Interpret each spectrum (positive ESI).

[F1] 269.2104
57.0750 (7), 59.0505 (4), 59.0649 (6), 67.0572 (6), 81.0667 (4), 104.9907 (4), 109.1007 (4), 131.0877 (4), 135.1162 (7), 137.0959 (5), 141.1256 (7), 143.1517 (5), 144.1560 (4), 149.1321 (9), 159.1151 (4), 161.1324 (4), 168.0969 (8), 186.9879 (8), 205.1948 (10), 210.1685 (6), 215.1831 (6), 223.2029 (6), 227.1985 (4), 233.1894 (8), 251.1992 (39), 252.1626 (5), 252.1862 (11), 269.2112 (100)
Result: Composition C16H29O3+; not identified further. RT 3.5 min.

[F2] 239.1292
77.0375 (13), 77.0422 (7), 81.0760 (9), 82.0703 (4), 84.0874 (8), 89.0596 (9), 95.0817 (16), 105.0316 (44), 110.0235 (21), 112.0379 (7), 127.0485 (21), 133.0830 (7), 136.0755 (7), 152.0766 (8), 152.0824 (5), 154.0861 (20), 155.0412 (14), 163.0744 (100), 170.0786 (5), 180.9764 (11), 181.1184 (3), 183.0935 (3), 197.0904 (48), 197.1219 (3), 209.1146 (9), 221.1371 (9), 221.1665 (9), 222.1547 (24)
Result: Fragments with one fitting formula: 89.0596 C4H9O2+. RT 3.6 min.

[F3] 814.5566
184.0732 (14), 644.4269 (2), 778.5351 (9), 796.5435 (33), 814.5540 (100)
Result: Tentative composition C44H81NO10P+. Class: Glycerophospholipids. Confidence 0.50. RT 3.7 min.
Assigned peaks: 184.0732 C5H15NO4P+; 644.4269 C34H63NO8P+; 778.5351 C44H77NO8P+ (2 H2O lost); 796.5435 C44H79NO9P+ (H2O lost); 814.5540 C44H81NO10P+ precursor

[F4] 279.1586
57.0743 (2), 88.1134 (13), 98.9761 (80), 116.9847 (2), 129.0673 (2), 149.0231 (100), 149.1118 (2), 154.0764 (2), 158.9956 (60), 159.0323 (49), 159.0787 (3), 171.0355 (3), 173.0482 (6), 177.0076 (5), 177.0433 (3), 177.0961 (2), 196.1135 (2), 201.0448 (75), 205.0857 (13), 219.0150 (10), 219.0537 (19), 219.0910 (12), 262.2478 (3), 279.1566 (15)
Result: Tentative composition C16H23O4+. Possibly formed in the source. RT 3.7 min.

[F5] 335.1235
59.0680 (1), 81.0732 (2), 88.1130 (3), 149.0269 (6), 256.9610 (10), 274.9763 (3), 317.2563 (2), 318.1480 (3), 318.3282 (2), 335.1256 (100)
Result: Tentative composition C19H20NaO4+. This ion alone may not settle the call. RT 3.6 min.

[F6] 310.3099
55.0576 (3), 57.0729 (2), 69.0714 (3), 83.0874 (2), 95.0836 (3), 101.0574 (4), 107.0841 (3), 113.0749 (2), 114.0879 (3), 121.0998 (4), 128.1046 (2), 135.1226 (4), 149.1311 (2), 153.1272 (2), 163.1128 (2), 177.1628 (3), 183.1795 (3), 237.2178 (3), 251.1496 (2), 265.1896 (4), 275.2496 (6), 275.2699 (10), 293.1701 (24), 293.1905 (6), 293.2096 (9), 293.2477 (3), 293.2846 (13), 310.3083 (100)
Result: Composition C20H40NO+; not identified further. This scan alone may not settle the call. RT 3.6 min.

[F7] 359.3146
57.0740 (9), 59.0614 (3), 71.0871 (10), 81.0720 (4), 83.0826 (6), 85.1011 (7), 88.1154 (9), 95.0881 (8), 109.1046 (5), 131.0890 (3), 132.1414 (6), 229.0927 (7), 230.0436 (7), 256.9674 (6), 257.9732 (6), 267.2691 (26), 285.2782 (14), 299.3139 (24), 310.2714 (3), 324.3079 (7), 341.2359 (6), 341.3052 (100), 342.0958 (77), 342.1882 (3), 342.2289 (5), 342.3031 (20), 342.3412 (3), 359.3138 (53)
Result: A weak lead: MG 18:0, C21H42O4, [M+H]+. Confidence 0.65. RT 3.6 min.
Assigned peaks: 85.1011 C6H13+; 267.2691 C18H35O+ (C3H8O3 lost); 285.2782 C18H37O2+ (C3H6O2 lost); 341.3052 C21H41O3+ (H2O lost); 359.3138 C21H43O4+ precursor

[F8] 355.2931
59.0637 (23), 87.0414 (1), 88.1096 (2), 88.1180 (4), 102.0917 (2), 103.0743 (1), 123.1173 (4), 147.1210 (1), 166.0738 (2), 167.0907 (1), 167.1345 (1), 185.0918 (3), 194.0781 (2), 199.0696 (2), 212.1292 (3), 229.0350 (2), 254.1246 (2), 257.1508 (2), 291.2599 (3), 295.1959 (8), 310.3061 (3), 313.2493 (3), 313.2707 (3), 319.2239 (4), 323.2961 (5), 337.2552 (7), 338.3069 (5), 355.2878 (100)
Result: Neutral losses: C3H6 to 313.2493. Fragments with one fitting formula: 123.1173 C9H15+. RT 3.6 min.

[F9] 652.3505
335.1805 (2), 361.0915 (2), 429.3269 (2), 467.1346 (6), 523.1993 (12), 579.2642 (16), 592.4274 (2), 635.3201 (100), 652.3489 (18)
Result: Tentative composition C34H56NO7P2+. RT 3.7 min.

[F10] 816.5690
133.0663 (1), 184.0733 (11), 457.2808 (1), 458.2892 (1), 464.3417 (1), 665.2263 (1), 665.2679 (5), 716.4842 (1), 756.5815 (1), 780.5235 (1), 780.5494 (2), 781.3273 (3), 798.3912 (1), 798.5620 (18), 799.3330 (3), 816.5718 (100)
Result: Neutral losses: H2O to 798.5620, 2 H2O to 780.5494. RT 3.6 min.

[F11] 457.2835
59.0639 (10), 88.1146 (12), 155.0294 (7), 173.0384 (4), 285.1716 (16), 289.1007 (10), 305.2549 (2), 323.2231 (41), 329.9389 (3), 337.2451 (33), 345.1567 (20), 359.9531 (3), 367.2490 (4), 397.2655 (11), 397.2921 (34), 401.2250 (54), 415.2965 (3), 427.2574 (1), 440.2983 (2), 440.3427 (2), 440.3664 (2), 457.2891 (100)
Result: Neutral losses: C4H8 to 401.2250, C2H4O2 to 397.2655. RT 3.7 min.

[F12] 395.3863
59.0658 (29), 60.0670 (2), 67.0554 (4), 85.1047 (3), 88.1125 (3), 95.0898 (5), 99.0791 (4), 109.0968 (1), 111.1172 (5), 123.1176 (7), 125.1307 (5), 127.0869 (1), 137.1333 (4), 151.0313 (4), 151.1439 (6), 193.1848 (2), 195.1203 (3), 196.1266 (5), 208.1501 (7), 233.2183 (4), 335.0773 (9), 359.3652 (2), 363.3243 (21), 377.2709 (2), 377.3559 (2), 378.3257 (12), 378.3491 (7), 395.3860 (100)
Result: Tentative composition C26H51O2+. This scan alone may not settle the call. RT 3.7 min.

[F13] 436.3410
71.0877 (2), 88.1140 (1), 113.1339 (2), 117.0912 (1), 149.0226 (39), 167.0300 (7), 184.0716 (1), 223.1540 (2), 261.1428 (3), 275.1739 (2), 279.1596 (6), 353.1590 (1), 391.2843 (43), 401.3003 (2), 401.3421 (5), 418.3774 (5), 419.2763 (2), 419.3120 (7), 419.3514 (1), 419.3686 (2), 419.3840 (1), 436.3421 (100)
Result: Tentative composition C26H46NO4+. This scan alone may not settle the call. Confidence 0.89. RT 3.5 min.
Assigned peaks: 149.0226 C8H5O3+; 279.1596 C16H23O4+; 391.2843 C24H39O4+ (C2H7N lost); 436.3421 C26H46NO4+ precursor
Ranked candidates for C26H42O4 [M+NH4]+: 2-octadecoxycarbonylbenzoic acid, CCCCCCCCCCCCCCCCCCOC(=O)c1ccccc1C(=O)O 13%; Dinonyl phthalate, CCCCCCCCCOC(=O)c1ccccc1C(=O)OCCCCCCCCC 9%; Octyl decyl phthalate, CCCCCCCCCCOC(=O)c1ccccc1C(=O)OCCCCCCCC 7%; 1-O-heptyl 2-O-undecyl benzene-1,2-dicarboxylate, CCCCCCCCCCCOC(=O)c1ccccc1C(=O)OCCCCCCC 3%; none of these 68%

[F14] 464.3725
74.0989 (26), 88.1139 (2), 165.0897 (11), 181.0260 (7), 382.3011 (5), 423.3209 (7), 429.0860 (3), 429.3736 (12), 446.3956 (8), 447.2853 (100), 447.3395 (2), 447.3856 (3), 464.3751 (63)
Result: Likely siloxane background ion. This scan alone may not settle the call. Confidence 0.93. RT 3.6 min.

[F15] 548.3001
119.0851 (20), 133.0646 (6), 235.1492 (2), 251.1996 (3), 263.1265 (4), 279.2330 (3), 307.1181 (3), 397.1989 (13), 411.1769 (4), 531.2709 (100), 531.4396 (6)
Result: Likely formula C33H38O6 ([M+NH4]+, ion C33H42NO6+). Confidence 0.90. RT 3.5 min.
Assigned peaks: 119.0851 C9H11+; 133.0646 C9H9O+; 397.1989 C24H29O5+; 531.2709 C33H39O6+ (NH3 lost)

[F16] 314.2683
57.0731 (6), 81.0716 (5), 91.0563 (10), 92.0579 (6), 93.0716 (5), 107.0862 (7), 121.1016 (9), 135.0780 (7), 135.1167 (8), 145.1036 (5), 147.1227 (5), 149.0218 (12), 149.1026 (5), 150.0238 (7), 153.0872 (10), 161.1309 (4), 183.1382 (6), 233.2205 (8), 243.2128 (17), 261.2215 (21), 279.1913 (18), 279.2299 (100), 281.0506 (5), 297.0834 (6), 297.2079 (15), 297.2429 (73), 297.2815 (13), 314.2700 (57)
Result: Neutral losses: NH3 to 297.2429. Fragments with one fitting formula: 107.0862 C8H11+. RT 3.7 min.

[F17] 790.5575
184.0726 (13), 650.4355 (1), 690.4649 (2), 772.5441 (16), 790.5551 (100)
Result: Tentative composition C42H81NO10P+. Class: Glycerophospholipids. Confidence 0.90. RT 3.5 min.
Assigned peaks: 184.0726 C5H15NO4P+; 650.4355 C33H65NO9P+; 772.5441 C42H79NO9P+ (H2O lost); 790.5551 C42H81NO10P+ precursor

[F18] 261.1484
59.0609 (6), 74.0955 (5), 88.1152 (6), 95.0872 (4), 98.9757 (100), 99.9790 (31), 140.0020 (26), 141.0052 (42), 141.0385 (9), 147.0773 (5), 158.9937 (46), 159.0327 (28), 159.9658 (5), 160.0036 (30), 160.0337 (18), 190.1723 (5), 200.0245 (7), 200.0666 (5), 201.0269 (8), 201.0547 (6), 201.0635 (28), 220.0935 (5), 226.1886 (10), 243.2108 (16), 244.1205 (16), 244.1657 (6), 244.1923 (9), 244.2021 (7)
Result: Fragments with one fitting formula: 74.0955 C4H12N+, 59.0609 C2H7N2+. RT 3.5 min.

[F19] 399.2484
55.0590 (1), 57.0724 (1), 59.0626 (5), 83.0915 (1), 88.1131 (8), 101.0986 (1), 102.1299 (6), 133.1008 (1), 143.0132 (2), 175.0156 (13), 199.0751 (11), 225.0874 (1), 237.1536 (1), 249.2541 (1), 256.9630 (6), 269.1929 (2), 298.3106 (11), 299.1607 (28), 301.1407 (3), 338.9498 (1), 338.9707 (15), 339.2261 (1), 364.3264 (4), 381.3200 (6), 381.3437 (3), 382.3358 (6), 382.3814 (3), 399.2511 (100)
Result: [M+H]+ of C18H39O7P; a weak lead is Tri(butoxyethyl)phosphate, CCCCOCCOP(=O)(OCCOCCCC)OCCOCCCC or something close to it. RT 3.6 min.

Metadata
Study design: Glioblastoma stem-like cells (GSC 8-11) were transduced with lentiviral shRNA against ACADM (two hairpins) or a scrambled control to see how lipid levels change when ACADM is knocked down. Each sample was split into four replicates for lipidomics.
This injection: run type: pooled QC
Study: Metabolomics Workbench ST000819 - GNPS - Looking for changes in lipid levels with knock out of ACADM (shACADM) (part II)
